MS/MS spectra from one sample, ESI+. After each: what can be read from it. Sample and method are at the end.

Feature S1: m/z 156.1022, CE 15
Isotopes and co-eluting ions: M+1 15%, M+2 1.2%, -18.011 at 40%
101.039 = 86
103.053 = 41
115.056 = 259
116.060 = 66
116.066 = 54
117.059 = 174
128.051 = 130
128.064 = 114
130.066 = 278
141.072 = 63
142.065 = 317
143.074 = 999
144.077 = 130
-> No confident formula. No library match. Eluted at 2.3 min.

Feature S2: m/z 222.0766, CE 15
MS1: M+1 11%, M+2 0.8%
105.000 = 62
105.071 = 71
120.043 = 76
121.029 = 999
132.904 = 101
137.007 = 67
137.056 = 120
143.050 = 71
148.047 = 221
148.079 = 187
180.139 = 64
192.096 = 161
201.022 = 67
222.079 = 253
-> Candidate ion formulas, none certain: C11H12NO4+ (score 0.32, explains 28%). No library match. Eluted at 4.6 min.

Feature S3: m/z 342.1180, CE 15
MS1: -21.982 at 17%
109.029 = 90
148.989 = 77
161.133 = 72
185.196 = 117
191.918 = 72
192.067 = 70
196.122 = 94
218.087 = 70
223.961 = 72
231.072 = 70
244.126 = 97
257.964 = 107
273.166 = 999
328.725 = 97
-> Small ions: 161.133 C12H17+, 109.029 C6H5O2+. No confident formula. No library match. Eluted at 5.6 min.

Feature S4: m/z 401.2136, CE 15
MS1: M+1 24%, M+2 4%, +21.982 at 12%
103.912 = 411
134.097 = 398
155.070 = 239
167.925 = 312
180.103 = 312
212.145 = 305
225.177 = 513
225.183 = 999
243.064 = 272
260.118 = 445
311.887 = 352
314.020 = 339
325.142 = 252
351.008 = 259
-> Neutral losses: C6H8O6 to 225.183. Small ions: 134.097 C9H12N+. No confident formula. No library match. Eluted at 5.7 min.

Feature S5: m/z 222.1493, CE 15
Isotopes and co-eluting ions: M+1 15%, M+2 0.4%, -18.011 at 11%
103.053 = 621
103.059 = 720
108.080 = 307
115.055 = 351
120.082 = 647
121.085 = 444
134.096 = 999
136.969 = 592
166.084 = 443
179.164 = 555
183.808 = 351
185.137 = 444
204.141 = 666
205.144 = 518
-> Ion formula probably C13H20NO2+. Eluted at 7.7 min.

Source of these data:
Mass spectrometer: Waters SYNAPT G2-S
